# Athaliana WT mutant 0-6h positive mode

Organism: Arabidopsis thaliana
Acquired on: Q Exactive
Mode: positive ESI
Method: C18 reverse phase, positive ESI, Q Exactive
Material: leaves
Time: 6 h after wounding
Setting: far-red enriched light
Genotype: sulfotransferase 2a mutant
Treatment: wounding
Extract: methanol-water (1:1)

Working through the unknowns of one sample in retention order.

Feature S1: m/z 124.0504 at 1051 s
{"peaks": [[54.034, 524, "C3H4N+ (loss of C2H2N2O)"], [55.030, 57, "C2H3N2+ (loss of C3H3NO)"], [56.050, 409, "C3H6N+ (loss of C2N2O)"], [66.034, 89, "C4H4N+ (loss of CH2N2O)"], [68.050, 161, "C4H6N+ (loss of CN2O)"], [69.045, 75, "C3H5N2+ (loss of C2HNO)"], [70.066, 58], [80.050, 281], [81.045, 969, "C4H5N2+ (loss of HNCO)"], [82.029, 102, "C4H4NO+ (loss of CH2N2)"], [82.066, 97], [83.061, 999], [95.061, 85], [96.069, 74], [97.076, 297], [99.885, 57], [107.061, 507], [124.051, 175, "C5H6N3O+ precursor"]]}
Assignment: Ion C5H6N3O+, likely [M+H]+ of C5H5N3O; structure open. Confidence 0.92.
Ranked candidates for C5H5N3O [M+H]+: Pyrazinamide, NC(=O)c1cnccn1, p=0.38 | 1H-furo[2,3-d]imidazol-2-amine, Nc1nc2occc2[nH]1, p=0.03 | not listed, p=0.59

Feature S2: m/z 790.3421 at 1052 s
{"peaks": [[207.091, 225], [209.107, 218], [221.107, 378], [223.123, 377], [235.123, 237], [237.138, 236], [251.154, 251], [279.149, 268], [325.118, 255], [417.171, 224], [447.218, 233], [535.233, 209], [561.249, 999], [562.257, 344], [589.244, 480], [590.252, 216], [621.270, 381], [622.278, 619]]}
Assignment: No formula scored well. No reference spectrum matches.

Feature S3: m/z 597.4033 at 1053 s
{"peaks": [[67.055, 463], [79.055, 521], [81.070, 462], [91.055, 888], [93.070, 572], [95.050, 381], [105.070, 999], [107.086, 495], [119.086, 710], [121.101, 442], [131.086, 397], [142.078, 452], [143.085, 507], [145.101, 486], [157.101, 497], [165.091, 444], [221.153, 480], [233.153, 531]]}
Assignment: By mass alone: 157.101 C12H13+, 145.101 C11H13+, 143.085 C11H11+, 131.086 C10H11+, 121.101 C9H13+, 119.086 C9H11+, 107.086 C8H11+, 105.070 C8H9+, 95.050 C6H7O+, 93.070 C7H9+, 91.055 C7H7+, 81.070 C6H9+, 79.055 C6H7+, 67.055 C5H7+. Commonly read as 91.055 (benzyl or tropylium), though other structures fit. Ranked ion formulas (unconfirmed): C39H53N2O3+ (100% of fragment height). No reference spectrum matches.

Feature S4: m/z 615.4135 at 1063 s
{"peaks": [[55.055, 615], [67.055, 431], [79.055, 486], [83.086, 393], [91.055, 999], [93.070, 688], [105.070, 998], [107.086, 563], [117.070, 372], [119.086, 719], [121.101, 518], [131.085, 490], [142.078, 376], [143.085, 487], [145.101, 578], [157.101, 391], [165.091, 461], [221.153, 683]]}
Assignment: By mass alone: 157.101 C12H13+, 145.101 C11H13+, 143.085 C11H11+, 131.085 C10H11+, 121.101 C9H13+, 119.086 C9H11+, 117.070 C9H9+, 107.086 C8H11+, 105.070 C8H9+, 93.070 C7H9+, 91.055 C7H7+, 83.086 C6H11+, 79.055 C6H7+, 67.055 C5H7+, 55.055 C4H7+. Commonly read as 91.055 (benzyl or tropylium), though other structures fit. Ranked ion formulas (unconfirmed): C39H55N2O4+ (100% of fragment height). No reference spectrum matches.

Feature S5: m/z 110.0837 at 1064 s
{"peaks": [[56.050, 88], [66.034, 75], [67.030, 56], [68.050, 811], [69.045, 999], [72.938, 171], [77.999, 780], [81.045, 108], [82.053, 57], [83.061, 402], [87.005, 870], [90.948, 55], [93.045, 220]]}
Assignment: By mass alone: 83.061 C4H7N2+, 81.045 C4H5N2+, 69.045 C3H5N2+, 68.050 C4H6N+, 67.030 C3H3N2+, 66.034 C4H4N+, 56.050 C3H6N+. No formula scored well. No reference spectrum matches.

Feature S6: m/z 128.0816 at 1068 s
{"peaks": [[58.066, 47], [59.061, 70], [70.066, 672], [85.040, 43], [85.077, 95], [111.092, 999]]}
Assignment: Best ion formula, uncertain: C5H10N3O+. Much of the strong signal is not assigned to this ion.

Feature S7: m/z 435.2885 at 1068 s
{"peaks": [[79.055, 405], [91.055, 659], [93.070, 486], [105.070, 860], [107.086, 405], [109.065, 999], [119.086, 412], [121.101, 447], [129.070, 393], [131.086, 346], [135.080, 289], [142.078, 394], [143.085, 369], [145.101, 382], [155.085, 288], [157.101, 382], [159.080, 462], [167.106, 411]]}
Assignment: Ranked ion formulas (unconfirmed): C29H39O3+ (96% of fragment height). Under C29H39O3+: assigned ions: 167.106 C10H15O2+, 159.080 C11H11O+, 157.101 C12H13+, 155.085 C12H11+, 145.101 C11H13+, 143.085 C11H11+, 135.080 C9H11O+, 131.086 C10H11+, 129.070 C10H9+, 121.101 C9H13+, 119.086 C9H11+, 109.065 C7H9O+, 107.086 C8H11+, 105.070 C8H9+, 93.070 C7H9+, 91.055 C7H7+, 79.055 C6H7+. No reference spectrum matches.

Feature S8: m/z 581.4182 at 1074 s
{"peaks": [[55.055, 267, "C4H7+"], [67.055, 674, "C5H7+"], [69.070, 166, "C5H9+"], [79.055, 999, "C6H7+"], [81.070, 576, "C6H9+"], [91.055, 742, "C7H7+"], [93.070, 691, "C7H9+"], [95.050, 349, "C6H7O+"], [95.086, 282, "C7H11+"], [105.070, 469, "C8H9+"], [107.086, 233, "C8H11+"], [117.070, 179, "C9H9+"], [119.086, 241, "C9H11+"], [121.101, 320, "C9H13+"], [131.085, 249, "C10H11+"], [133.101, 206, "C10H13+"], [145.101, 184, "C11H13+"], [275.200, 858, "C18H27O2+"]]}
Assignment: Best ion formula, uncertain: C37H57O5+. A better scan would help confirm this. Confidence 0.73.

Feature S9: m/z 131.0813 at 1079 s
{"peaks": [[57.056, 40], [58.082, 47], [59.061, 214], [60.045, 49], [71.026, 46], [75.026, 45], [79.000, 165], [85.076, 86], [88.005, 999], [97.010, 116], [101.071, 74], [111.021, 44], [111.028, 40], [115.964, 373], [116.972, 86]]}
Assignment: Best ion formula, uncertain: C5H11N2O2+. This ion alone may not settle the call. Much of the strong signal is not assigned to this ion.

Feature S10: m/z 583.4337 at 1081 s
{"peaks": [[55.055, 305, "C4H7+"], [67.055, 799, "C5H7+"], [79.055, 879, "C6H7+"], [81.070, 587, "C6H9+"], [91.055, 999, "C7H7+"], [93.070, 665, "C7H9+"], [95.050, 254, "C6H7O+"], [95.086, 320, "C7H11+"], [105.070, 717, "C8H9+"], [107.086, 287, "C8H11+"], [117.070, 316, "C9H9+"], [119.086, 476, "C9H11+"], [121.101, 297, "C9H13+"], [129.070, 250, "C10H9+"], [131.086, 335, "C10H11+"], [133.101, 327, "C10H13+"], [145.101, 318, "C11H13+"], [583.435, 289, "C37H59O5+ precursor"]]}
Assignment: Best ion formula, uncertain: C37H59O5+.

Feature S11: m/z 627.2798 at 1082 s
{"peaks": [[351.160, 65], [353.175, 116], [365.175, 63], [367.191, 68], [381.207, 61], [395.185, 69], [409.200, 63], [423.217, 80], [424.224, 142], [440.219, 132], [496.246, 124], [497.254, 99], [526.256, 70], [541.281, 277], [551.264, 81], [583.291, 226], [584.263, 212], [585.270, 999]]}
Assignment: Neutral losses: C2H2O to 585.270, CO2 to 583.291, C3H2O3 to 541.281. Ranked ion formulas (unconfirmed): C34H43O11+ (100% of fragment height). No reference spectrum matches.

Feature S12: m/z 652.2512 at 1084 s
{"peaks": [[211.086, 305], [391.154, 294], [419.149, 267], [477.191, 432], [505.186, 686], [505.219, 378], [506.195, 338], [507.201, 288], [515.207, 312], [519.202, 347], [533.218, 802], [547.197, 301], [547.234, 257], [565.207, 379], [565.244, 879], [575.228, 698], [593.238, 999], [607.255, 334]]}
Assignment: Neutral losses: C6H10O4 to 506.195. No formula scored well. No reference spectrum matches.

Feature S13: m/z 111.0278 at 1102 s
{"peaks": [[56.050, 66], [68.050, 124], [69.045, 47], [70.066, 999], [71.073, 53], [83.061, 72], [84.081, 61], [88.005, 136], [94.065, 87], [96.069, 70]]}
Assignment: By mass alone: 56.050 C3H6N+. No formula scored well. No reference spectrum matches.

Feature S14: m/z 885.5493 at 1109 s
{"peaks": [[387.160, 68, "C25H23O4+"], [389.175, 103], [401.175, 63, "C26H25O4+"], [403.191, 125], [417.171, 101], [417.206, 92, "C27H29O4+"], [419.222, 130], [430.178, 55, "C25H24N3O4+"], [431.186, 167], [445.202, 159], [446.209, 71, "C26H28N3O4+"], [447.217, 91], [459.181, 58], [474.204, 71, "C27H28N3O5+"], [547.233, 999, "C33H31N4O4+"], [579.259, 156, "C34H35N4O5+"], [606.246, 250, "C35H34N4O6+•"], [607.254, 603, "C35H35N4O6+"]]}
Assignment: [M+H]+ of C55H72N4O6; a weak lead is Pheophytin-b, C=Cc1c(C)c2cc3nc(c4c5[nH]c(cc6nc(cc1[nH]2)C(C=O)=C6CC)c(C)c5C(=O)C4C(=O)OC)C(CCC(=O)OCC=C(C)CCCC(C)CCCC(C)CCCC(C)C)C3C or something close to it. Confidence 0.50.
Ranked candidates for C55H72N4O6 [M+H]+: Pheophytin-b, C=Cc1c(C)c2cc3nc(c4c5[nH]c(cc6nc(cc1[nH]2)C(C=O)=C6CC)c(C)c5C(=O)C4C(=O)OC)C(CCC(=O)OCC=C(C)CCCC(C)CCCC(C)CCCC(C)C)C3C, p=0.50 | not listed, p=0.50

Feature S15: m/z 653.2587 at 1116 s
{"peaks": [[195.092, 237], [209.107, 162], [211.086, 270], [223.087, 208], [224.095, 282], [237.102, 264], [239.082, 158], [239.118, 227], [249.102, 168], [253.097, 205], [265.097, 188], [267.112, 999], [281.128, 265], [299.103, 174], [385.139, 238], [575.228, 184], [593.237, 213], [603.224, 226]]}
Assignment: Ranked ion formulas (unconfirmed): C36H37N4O8+ (95% of fragment height). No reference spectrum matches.

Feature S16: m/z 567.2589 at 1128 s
{"peaks": [[349.144, 73], [362.152, 59, "C21H20N3O3+"], [363.160, 199], [364.168, 68], [376.167, 61, "C22H22N3O3+"], [377.176, 233], [378.183, 99, "C22H24N3O3+"], [379.191, 104], [391.191, 114], [392.199, 71, "C23H26N3O3+"], [393.207, 222], [407.222, 130], [437.197, 165, "C27H25N4O2+"], [491.244, 51, "C31H31N4O2+ (loss of C2H4O3)"], [517.224, 52, "C32H29N4O3+ (loss of CH6O2)"], [539.265, 326, "C32H35N4O4+ (loss of CO)"], [549.249, 139, "C33H33N4O4+ (loss of H2O)"], [567.260, 999, "C33H35N4O5+ precursor"]]}
Assignment: Best ion formula, uncertain: C33H35N4O5+. Confidence 0.63.

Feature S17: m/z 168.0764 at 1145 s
{"peaks": [[54.034, 655, "C3H4N+"], [56.050, 475, "C3H6N+"], [58.066, 251, "C3H8N+"], [59.061, 576, "C2H7N2+"], [68.050, 313, "C4H6N+"], [70.066, 388, "C4H8N+ (loss of C3H2N2O2)"], [81.045, 998, "C4H5N2+ (loss of C3H5NO2)"], [83.061, 386, "C4H7N2+ (loss of C3H3NO2)"], [85.077, 234, "C4H9N2+ (loss of C3HNO2)"], [95.061, 269, "C5H7N2+ (loss of C2H3NO2)"], [97.076, 489, "C5H9N2+ (loss of C2HNO2)"], [98.072, 388, "C4H8N3+ (loss of C3H2O2)"], [99.056, 245, "C4H7N2O+ (loss of C3H3NO)"], [109.076, 548, "C6H9N2+ (loss of CHNO2)"], [122.071, 999, "C6H8N3+ (loss of CH2O2)"], [124.087, 293, "C6H10N3+ (loss of CO2)"], [125.082, 296], [126.086, 557]]}
Assignment: Ion C7H10N3O2+, likely [M+H]+ of C7H9N3O2; structure open. Confidence 0.73.
Ranked candidates for C7H9N3O2 [M+H]+: 2-(4-amino-2-methylpyrimidin-5-yl)acetic acid, Cc1ncc(CC(=O)O)c(N)n1, p=0.17 | Spinacine, O=C(O)C1Cc2[nH]cnc2CN1, p=0.05 | not listed, p=0.78

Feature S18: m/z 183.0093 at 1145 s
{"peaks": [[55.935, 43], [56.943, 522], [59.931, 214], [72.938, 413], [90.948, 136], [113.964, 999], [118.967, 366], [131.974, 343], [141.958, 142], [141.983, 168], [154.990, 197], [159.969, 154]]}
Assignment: Likely inorganic or metal-containing ion. Confidence 0.80.

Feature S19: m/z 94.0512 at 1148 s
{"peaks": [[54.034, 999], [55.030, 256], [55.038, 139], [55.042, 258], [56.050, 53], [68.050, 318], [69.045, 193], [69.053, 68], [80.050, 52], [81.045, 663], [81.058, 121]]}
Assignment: By mass alone: 81.045 C4H5N2+, 80.050 C5H6N+, 56.050 C3H6N+, 55.030 C2H3N2+. No formula scored well. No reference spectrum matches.

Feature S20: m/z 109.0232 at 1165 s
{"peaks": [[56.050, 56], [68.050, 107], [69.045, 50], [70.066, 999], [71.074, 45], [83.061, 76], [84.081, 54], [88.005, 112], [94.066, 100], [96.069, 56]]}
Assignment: No formula scored well. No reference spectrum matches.

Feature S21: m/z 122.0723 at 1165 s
{"peaks": [[54.034, 189, "C3H4N+ (loss of C3H4N2)"], [55.030, 68, "C2H3N2+ (loss of C4H5N)"], [68.050, 52, "C4H6N+ (loss of C2H2N2)"], [80.050, 52, "C5H6N+ (loss of CH2N2)"], [81.045, 260, "C4H5N2+ (loss of C2H3N)"], [82.053, 999], [95.061, 97, "C5H7N2+ (loss of HCN)"], [96.056, 99, "C4H6N3+ (loss of C2H2)"], [96.064, 84], [96.081, 52]]}
Assignment: Ion C6H8N3+, likely [M+H]+ of C6H7N3; structure open. Confidence 0.86.

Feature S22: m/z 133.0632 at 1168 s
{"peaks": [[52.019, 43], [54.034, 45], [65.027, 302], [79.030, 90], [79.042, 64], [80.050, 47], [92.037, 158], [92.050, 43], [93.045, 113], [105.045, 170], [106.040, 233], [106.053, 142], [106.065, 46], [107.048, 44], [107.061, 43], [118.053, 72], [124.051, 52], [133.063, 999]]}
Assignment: Neutral losses: HCN to 106.053. By mass alone: 106.040 C5H4N3+, 105.045 C6H5N2+, 93.045 C5H5N2+, 92.050 C6H6N+, 80.050 C5H6N+, 79.030 C4H3N2+, 54.034 C3H4N+. No formula scored well. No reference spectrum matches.

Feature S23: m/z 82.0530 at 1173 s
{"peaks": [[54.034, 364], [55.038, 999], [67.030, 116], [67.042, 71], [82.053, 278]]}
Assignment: By mass alone: 67.030 C3H3N2+, 54.034 C3H4N+. No formula scored well. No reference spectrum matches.

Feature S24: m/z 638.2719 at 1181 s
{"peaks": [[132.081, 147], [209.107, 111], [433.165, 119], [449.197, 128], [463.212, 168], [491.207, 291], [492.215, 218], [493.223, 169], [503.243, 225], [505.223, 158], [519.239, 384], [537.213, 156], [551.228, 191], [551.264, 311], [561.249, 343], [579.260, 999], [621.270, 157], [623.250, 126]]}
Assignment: Neutral losses: C6H10O4 to 492.215. By mass alone: 132.081 C9H10N+. No formula scored well. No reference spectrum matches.

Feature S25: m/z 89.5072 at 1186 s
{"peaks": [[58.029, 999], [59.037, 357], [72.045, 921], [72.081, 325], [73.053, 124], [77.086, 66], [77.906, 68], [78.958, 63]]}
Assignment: No formula scored well. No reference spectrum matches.
